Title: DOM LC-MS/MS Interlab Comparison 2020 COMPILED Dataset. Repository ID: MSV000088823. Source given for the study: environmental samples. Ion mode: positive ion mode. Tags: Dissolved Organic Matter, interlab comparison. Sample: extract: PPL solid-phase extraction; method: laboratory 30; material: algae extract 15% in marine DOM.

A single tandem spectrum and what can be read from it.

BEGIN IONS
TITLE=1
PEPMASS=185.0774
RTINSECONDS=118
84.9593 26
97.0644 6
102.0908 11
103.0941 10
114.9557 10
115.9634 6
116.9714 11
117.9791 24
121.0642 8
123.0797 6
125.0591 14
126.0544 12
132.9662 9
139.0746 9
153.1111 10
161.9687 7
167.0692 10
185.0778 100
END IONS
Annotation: Best ion formula, uncertain: C7H14NaO4+. This spectrum alone may not be enough to confirm it.
